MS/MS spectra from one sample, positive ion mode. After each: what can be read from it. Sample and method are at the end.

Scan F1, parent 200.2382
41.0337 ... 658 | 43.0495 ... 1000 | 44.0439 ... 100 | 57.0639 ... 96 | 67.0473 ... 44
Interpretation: Ion formula C13H30N+; adduct and structure open. Some main peaks are unassigned, so the spectrum may be mixed. RT = 4.9 min

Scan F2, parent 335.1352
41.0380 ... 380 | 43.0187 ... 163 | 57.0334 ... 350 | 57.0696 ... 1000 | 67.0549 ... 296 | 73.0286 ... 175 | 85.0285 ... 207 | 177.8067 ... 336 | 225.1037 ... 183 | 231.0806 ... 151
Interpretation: Best ion formula, uncertain: C14H23O9+. (p = 0.59). RT = 2.7 min.
Fragment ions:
m/z 85.0285 C4H5O2+
m/z 73.0286 C3H5O2+
m/z 67.0549 C5H7+
m/z 57.0696 C4H9+
m/z 57.0334 C3H5O+
m/z 43.0187 C2H3O+
m/z 41.0380 C3H5+

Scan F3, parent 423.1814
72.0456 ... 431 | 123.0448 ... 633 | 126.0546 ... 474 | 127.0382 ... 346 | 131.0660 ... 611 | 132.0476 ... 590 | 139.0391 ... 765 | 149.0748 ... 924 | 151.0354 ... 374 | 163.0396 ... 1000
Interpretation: Ion C25H27O6+, likely [M+H]+ of C25H26O6; structure open. RT = 2.6 min

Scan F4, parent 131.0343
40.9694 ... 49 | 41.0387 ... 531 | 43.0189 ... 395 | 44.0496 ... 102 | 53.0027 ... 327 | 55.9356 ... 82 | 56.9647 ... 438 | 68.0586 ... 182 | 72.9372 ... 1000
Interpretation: Ion C5H7O4+, likely [M+H]+ of C5H6O4; structure open. Some main peaks are unassigned, so the spectrum may be mixed. RT = 0.9 min

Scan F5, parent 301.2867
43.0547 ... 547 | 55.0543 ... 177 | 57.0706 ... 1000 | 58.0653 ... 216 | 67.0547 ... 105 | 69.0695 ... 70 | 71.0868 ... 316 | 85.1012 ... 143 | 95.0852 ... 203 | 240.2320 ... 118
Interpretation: Tentatively lauramidopropyl dimethylamine oxide, CCCCCCCCCCCC(=O)NCCC[N+](C)(C)[O-] or a related isomer (C17H36N2O2, [M+H]+). (p = 0.51). RT = 5.0 min.
Fragment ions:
m/z 240.2320 C15H30NO+ loss of C2H7NO
m/z 95.0852 C7H11+
m/z 85.1012 C6H13+
m/z 69.0695 C5H9+
m/z 67.0547 C5H7+
m/z 58.0653 C3H8N+
m/z 57.0706 C4H9+
m/z 55.0543 C4H7+
m/z 43.0547 C3H7+
Structure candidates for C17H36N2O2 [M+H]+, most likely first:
lauramidopropyl dimethylamine oxide, CCCCCCCCCCCC(=O)NCCC[N+](C)(C)[O-] 0.30
1-(dodecanoylamino)-N,N-dimethylpropan-1-amine oxide, CCCCCCCCCCCC(=O)NC(CC)[N+](C)(C)[O-] 0.06
other 0.64

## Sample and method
Study design: Pooled quality control sample made from 199 apple fruit samples was analysed by data-dependent iterative MS/MS to support metabolite annotation. Runs differ only in collision energy (20 eV or 40 eV) with five injections each.
Run type: pooled QC
Method: positive ESI, C18, iterative data-dependent MS/MS, collision energy 40 eV
Title: Apple Fruit Methanolic Extraction of Metabolites - Data Dependent LC-MSMS
MassIVE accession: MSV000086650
